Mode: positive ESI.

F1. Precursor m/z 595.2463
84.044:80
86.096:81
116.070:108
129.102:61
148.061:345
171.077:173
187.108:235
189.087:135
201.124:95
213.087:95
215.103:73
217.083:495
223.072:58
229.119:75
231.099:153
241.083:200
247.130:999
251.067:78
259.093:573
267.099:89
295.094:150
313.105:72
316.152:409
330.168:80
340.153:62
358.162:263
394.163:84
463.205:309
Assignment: Small ions: 148.061 C5H10NO4+, 129.102 C6H13N2O+, 116.070 C5H10NO2+, 86.096 C5H12N+, 84.044 C4H6NO+. tR 122 s.

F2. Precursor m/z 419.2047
70.065:972 C4H8N+
71.068:66
72.081:127 C4H10N+
84.044:999 C4H6NO+
84.081:192 C5H10N+
85.048:196
86.096:236 C5H12N+
102.055:669 C4H8NO2+
103.058:172
110.071:464 C5H8N3+
112.087:43 C5H10N3+
129.066:51 C5H9N2O2+
129.102:134 C6H13N2O+
130.050:304 C5H8NO3+
130.086:47 C6H12NO2+
131.053:124
147.113:49 C6H15N2O2+
148.060:338 C5H10NO4+
149.064:113
167.082:51 C8H11N2O2+
169.134:145 C9H17N2O+
175.120:69 C6H15N4O2+
195.077:66
239.151:59 C11H19N4O2+
242.086:53
244.166:69 C11H22N3O3+
298.698:108
299.200:86
Assignment: Ion formula probably C19H27N6O5+. This ion alone may not settle the call. Estimated probability 0.69. tR 123 s.

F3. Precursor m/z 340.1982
70.065:999 C4H8N+
84.044:103 C4H6NO+
86.096:144 C5H12N+
110.071:544 C5H8N3+
115.087:33
130.050:117 C5H8NO3+
147.077:99 C5H11N2O3+
155.093:85 C6H11N4O+
227.105:33
244.130:52
249.099:36
266.126:46
Assignment: Tentatively CC(C)CC(N)C(=O)NC(Cc1cnc[nH]1)C(=O)NC(C)C(=O)O or a related isomer (C15H25N5O4, [M+H]+). Estimated probability 0.50. tR 123 s.

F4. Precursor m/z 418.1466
70.065:49 C4H8N+
72.081:32
84.044:930 C4H6NO+
86.096:42 C5H12N+
102.055:999 C4H8NO2+
114.055:43 C5H8NO2+
129.102:52 C6H13N2O+
130.050:525 C5H8NO3+
148.061:559 C5H10NO4+
241.083:123 C10H13N2O5+
259.093:60 C10H15N2O6+
Assignment: Likely formula C16H23N3O10 ([M+H]+, ion C16H24N3O10+). Estimated probability 0.80. tR 124 s.

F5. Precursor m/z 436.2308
70.065:33
86.096:92 C5H12N+
110.071:999 C5H8N3+
111.075:296
155.093:249 C6H11N4O+
156.096:95
186.088:53 C7H12N3O3+
187.091:33
248.115:47 C11H14N5O2+
249.098:89 C11H13N4O3+
249.120:38
250.101:141
254.169:34
266.125:170 C11H16N5O3+
267.128:240
288.109:37
288.130:32
289.113:140 C8H15N7O5+•
300.175:35
305.136:66 C13H17N6O3+
306.139:158
323.147:67 C13H19N6O4+
324.149:155
409.239:77
Assignment: Ion formula probably C19H30N7O5+. Estimated probability 0.75. tR 125 s.

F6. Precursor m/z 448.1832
70.065:33
84.044:98 C4H6NO+
86.096:85 C5H12N+
95.060:629 C5H7N2+
101.071:49 C4H9N2O+
110.071:62 C5H8N3+
122.071:999 C6H8N3+
130.050:170 C5H8NO3+
130.065:150 C9H8N+
132.081:35
147.076:260 C5H11N2O3+
150.066:92 C7H8N3O+
159.092:305 C10H11N2+
167.093:154 C7H11N4O+
170.060:220 C11H8NO+
185.055:44 C7H9N2O4+
186.087:34
202.086:46 C12H12NO2+
224.067:56 C9H10N3O4+
245.077:30
250.130:81 C11H16N5O2+
253.166:30
261.098:58 C12H13N4O3+
262.103:96 C9H16N3O6+
278.125:296 C12H16N5O3+
285.087:90 C15H13N2O4+
335.146:360 C16H21N3O5+•
420.235:122
Assignment: Tentatively NC(=O)CCC(NC(=O)C(CC(=O)O)NC(=O)C(N)Cc1c[nH]c2ccccc12)C(=O)O or a related isomer (C20H25N5O7, [M+H]+). Estimated probability 0.50. tR 126 s.
Possible structures for C20H25N5O7 [M+H]+ (probability): NC(=O)CCC(NC(=O)C(CC(=O)O)NC(=O)C(N)Cc1c[nH]c2ccccc12)C(=O)O, p=0.19; not listed, p=0.81

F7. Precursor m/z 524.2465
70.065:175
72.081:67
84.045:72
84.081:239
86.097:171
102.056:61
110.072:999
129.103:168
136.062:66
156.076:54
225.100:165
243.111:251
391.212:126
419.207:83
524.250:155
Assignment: Small ions: 156.076 C6H10N3O2+, 136.062 C5H6N5+, 102.056 C4H8NO2+, 86.097 C5H12N+, 84.081 C5H10N+, 84.045 C4H6NO+, 72.081 C4H10N+, 70.065 C4H8N+. Commonly read as 86.097 (leucine or isoleucine immonium), 84.081 (lysine or pipecolate immonium), 70.065 (proline immonium), though other structures fit. tR 127 s.

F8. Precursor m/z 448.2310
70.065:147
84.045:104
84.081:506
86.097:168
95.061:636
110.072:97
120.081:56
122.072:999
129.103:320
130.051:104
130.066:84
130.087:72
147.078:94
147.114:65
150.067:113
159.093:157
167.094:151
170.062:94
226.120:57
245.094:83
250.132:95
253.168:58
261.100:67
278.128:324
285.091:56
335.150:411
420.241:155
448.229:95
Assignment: Small ions: 120.081 C8H10N+, 95.061 C5H7N2+, 86.097 C5H12N+, 84.081 C5H10N+, 84.045 C4H6NO+, 70.065 C4H8N+. Commonly read as 86.097 (leucine or isoleucine immonium), 84.081 (lysine or pipecolate immonium), though other structures fit. tR 129 s.

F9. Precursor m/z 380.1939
70.065:170 C4H8N+
72.081:62 C4H10N+
84.044:82 C4H6NO+
84.081:100 C5H10N+
86.096:165 C5H12N+
95.060:32
110.071:849 C5H8N3+
129.102:60 C6H13N2O+
156.077:999 C6H10N3O2+
197.129:71 C10H17N2O2+
219.160:33
380.196:69 C17H26N5O5+ (precursor)
Assignment: Ion formula probably C17H26N5O5+. Estimated probability 0.74. tR 129 s.

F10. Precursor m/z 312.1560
70.065:999 C4H8N+
72.081:759 C4H10N+
74.060:103 C3H8NO+
84.044:299 C4H6NO+
84.081:111 C5H10N+
86.096:96 C5H12N+
98.060:57 C5H8NO+
102.055:204 C4H8NO2+
110.071:88 C5H8N3+
116.071:148 C5H10NO2+
129.102:59 C6H13N2O+
130.050:152 C5H8NO3+
138.091:84 C8H12NO+
156.076:30
169.134:98 C9H17N2O+
183.113:168 C9H15N2O2+
201.123:118 C9H17N2O3+
211.108:56 C10H15N2O3+
213.124:273 C10H17N2O3+ (C4H5NO2 lost)
312.157:35 C14H22N3O5+ (precursor)
Assignment: Ion formula probably C14H22N3O5+. Estimated probability 0.51. tR 130 s.

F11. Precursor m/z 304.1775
60.056:99
70.029:85 C3H4NO+
70.065:472 C4H8N+
72.080:160 C4H10N+
84.045:96 C4H6NO+
84.081:360 C5H10N+
85.084:70
86.096:220 C5H12N+
91.054:101 C7H7+
98.060:359 C5H8NO+
110.071:302 C5H8N3+
112.087:50 C5H10N3+
115.086:52 C5H11N2O+
120.081:334 C8H10N+
129.102:174 C6H13N2O+
172.113:49 C12H14N+
200.107:188 C13H14NO+
204.912:49
208.883:117
217.134:464 C13H17N2O+ (C2H5N3O lost)
244.146:103
245.129:999 C14H17N2O2+ (CH5N3 lost)
291.930:57
304.179:220 C15H22N5O2+ (precursor)
Assignment: Tentatively N=C(N)NCCCC1NC(=O)C(Cc2ccccc2)NC1=O or a related isomer (C15H21N5O2, [M+H]+). Estimated probability 0.53. tR 133 s.
Possible structures for C15H21N5O2 [M+H]+ (probability): N=C(N)NCCCC1NC(=O)C(Cc2ccccc2)NC1=O, p=0.53; CC1(CCNC(=N)N)NC(=O)C(Cc2ccccc2)NC1=O (in silico), p=0.03; not listed, p=0.44

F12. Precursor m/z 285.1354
56.049:51 C3H6N+
70.065:188 C4H8N+
74.060:52 C3H8NO+
82.052:58
83.060:59 C4H7N2+
84.044:42 C4H6NO+
84.081:84 C5H10N+
86.096:71 C5H12N+
98.060:89 C5H8NO+
110.071:999 C5H8N3+
120.081:160 C8H10N+
126.055:61 C6H8NO2+
137.071:55 C7H9N2O+
166.061:47 C7H8N3O2+
212.119:71 C13H14N3+ (C2H3NO2 lost)
285.136:65 C15H17N4O2+ (precursor)
Assignment: Ion formula probably C15H17N4O2+. Estimated probability 0.58. tR 133 s.
Possible structures (probability): CYCLO(-HIS-PHE), O=C1NC(Cc2cnc[nH]2)C(=O)NC1Cc1ccccc1 as [M+H]+, p=0.26; Phe-his, NC(Cc1ccccc1)C(=O)NC(Cc1cnc[nH]1)C(=O)O as [M+H-H2O]+, p=0.24; not listed, p=0.50

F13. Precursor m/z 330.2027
70.065:999 C4H8N+
84.044:57 C4H6NO+
86.096:238 C5H12N+
98.060:45 C5H8NO+
110.071:246 C5H8N3+
183.149:47 C10H19N2O+
217.119:480 C9H17N2O4+
227.114:33
Assignment: Tentatively Ile-Pro-Thr, CCC(C)C(N)C(=O)N1CCCC1C(=O)NC(C(=O)O)C(C)O or a related isomer (C15H27N3O5, [M+H]+). Estimated probability 0.59. tR 134 s.
Possible structures for C15H27N3O5 [M+H]+ (probability): Ile-Pro-Thr, CCC(C)C(N)C(=O)N1CCCC1C(=O)NC(C(=O)O)C(C)O, p=0.59; Leu-Pro-Thr, CC(C)CC(N)C(=O)N1CCCC1C(=O)NC(C(=O)O)C(C)O, p=0.12; not listed, p=0.29

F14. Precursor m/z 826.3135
110.060:106 C6H8NO+
126.055:340 C6H8NO2+
128.071:498 C6H10NO2+
129.074:81
138.055:651 C7H8NO2+
139.059:142
168.065:168 C8H10NO3+
170.081:999 C8H12NO3+
171.085:245
182.044:186 C8H8NO4+
188.092:831 C8H14NO4+
189.095:282
199.071:87
200.056:127 C8H10NO5+
213.110:75
218.066:166 C8H12NO6+
263.071:215 C17H11O3+
265.219:106
328.113:116 C25H14N+
392.113:224 C22H18NO6+
461.138:109
473.783:87
479.145:86
562.187:129 C24H34O15+•
571.062:102
608.234:132 C29H38NO13+
615.137:107
691.220:109 C33H39O16+
Assignment: Ion formula probably C38H52NO19+. Estimated probability 0.82. tR 134 s.

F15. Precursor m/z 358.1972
70.065:999 C4H8N+
84.081:42 C5H10N+
86.096:151 C5H12N+
110.071:79 C5H8N3+
127.087:100 C6H11N2O+
148.060:41 C5H10NO4+
156.077:105 C6H10N3O2+
183.149:68 C10H19N2O+
211.144:32
245.113:529 C10H17N2O5+
Assignment: Tentatively Ile-Pro-Glu, CCC(C)C(N)C(=O)N1CCCC1C(=O)NC(CCC(=O)O)C(=O)O or a related isomer (C16H27N3O6, [M+H]+). Estimated probability 0.53. tR 135 s.
Possible structures for C16H27N3O6 [M+H]+ (probability): Ile-Pro-Glu, CCC(C)C(N)C(=O)N1CCCC1C(=O)NC(CCC(=O)O)C(=O)O, p=0.13; Leu-Pro-Glu, CC(C)CC(N)C(=O)N1CCCC1C(=O)NC(CCC(=O)O)C(=O)O, p=0.10; not listed, p=0.77

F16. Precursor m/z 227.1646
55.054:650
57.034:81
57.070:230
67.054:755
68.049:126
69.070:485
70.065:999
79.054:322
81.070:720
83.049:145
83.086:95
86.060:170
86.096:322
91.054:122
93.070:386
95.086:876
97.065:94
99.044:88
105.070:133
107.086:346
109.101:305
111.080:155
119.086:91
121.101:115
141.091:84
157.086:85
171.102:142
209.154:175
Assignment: Losses from the precursor: H2O to 209.154, C4H8 to 171.102. Small ions: 171.102 C9H15O3+, 157.086 C8H13O3+, 141.091 C8H13O2+, 121.101 C9H13+, 111.080 C7H11O+, 109.101 C8H13+, 107.086 C8H11+, 99.044 C5H7O2+, 97.065 C6H9O+, 95.086 C7H11+, 93.070 C7H9+, 83.086 C6H11+, 83.049 C5H7O+, 81.070 C6H9+, 79.054 C6H7+, 69.070 C5H9+, 67.054 C5H7+, 57.070 C4H9+, 57.034 C3H5O+, 55.054 C4H7+. tR 135 s.

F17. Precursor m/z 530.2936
72.081:953 C4H10N+
84.044:95 C4H6NO+
86.096:370 C5H12N+
87.055:85 C3H7N2O+
127.087:93 C6H11N2O+
129.102:255 C6H13N2O+
130.050:147 C5H8NO3+
133.061:168 C4H9N2O3+
147.077:334 C5H11N2O3+
157.097:79 C7H13N2O2+
171.113:218 C8H15N2O2+
185.056:147
202.083:104
209.056:75
214.119:114 C9H16N3O3+
225.161:127
226.083:309
227.067:250
243.110:128 C11H17NO5+•
244.094:611 C10H10N7O+
261.120:999
270.183:123
271.142:130
272.126:60 C12H14N7O+
339.204:65
360.189:79
384.226:233
530.296:127 C22H40N7O8+ (precursor)
Assignment: Tentatively CCC(C)C(N)C(=O)NCC(=O)NC(C(=O)NC(CC(N)=O)C(=O)NC(CCC(N)=O)C(=O)O)C(C)C or a related isomer (C22H39N7O8, [M+H]+). Estimated probability 0.51. tR 136 s.
Possible structures for C22H39N7O8 [M+H]+ (probability): CCC(C)C(N)C(=O)NCC(=O)NC(C(=O)NC(CC(N)=O)C(=O)NC(CCC(N)=O)C(=O)O)C(C)C, p=0.11; CC(C)CC(N)C(=O)NCC(=O)NC(C(=O)NC(CC(N)=O)C(=O)NC(CCC(N)=O)C(=O)O)C(C)C (in silico), p=0.03; not listed, p=0.86

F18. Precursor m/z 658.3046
86.096:216 C5H12N+
110.071:999 C5H8N3+
141.102:214 C7H13N2O+
157.060:51 C6H9N2O3+
169.097:243 C8H13N2O2+
185.092:68 C8H13N2O3+
209.103:104 C9H13N4O2+
213.087:134 C9H13N2O4+
227.114:800 C9H15N4O3+
228.136:64
244.129:54
256.129:76
258.109:55
265.082:73
268.093:223
274.141:823 C12H16N7O+
283.095:58
286.105:152 C12H12N7O2+
300.291:52 C18H38NO2+
342.132:93 C15H16N7O3+
367.162:94
431.180:222 C22H27N2O7+
526.264:93
568.277:101
622.286:61
658.313:82
Assignment: Ion formula probably C27H44N7O12+. A better scan would help confirm this. Estimated probability 0.75. tR 136 s.

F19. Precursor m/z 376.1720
69.070:70 C5H9+
70.065:379 C4H8N+
84.044:293 C4H6NO+
84.080:39
86.096:999 C5H12N+
88.039:74 C3H6NO2+
98.060:33
102.055:102 C4H8NO2+
132.102:457 C6H14NO2+
139.050:38
155.081:51 C7H11N2O2+
166.086:31
181.061:304 C8H9N2O3+
199.072:158 C8H11N2O4+
201.123:97 C9H17N2O3+
217.082:35
227.066:105 C9H11N2O5+
247.129:86 C10H19N2O5+
279.135:93 C14H19N2O4+ (CH7NO4 lost)
Assignment: Tentatively Glu-Asp-Ile, CCC(C)C(NC(=O)C(CC(=O)O)NC(=O)C(N)CCC(=O)O)C(=O)O or a related isomer (C15H25N3O8, [M+H]+). Likely class: Polypeptides. Estimated probability 0.51. tR 140 s.
Possible structures for C15H25N3O8 [M+H]+ (probability): Glu-Asp-Ile, CCC(C)C(NC(=O)C(CC(=O)O)NC(=O)C(N)CCC(=O)O)C(=O)O, p=0.27; Glu-Asp-Leu, CC(C)CC(NC(=O)C(CC(=O)O)NC(=O)C(N)CCC(=O)O)C(=O)O, p=0.08; not listed, p=0.65

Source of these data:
Organism or sample type: Escherichia coli
Instrument: Orbitrap ID-X
Method: Orbitrap ID-X LC-MS/MS
Extract: methanol pellet extraction
Medium: LB
Project: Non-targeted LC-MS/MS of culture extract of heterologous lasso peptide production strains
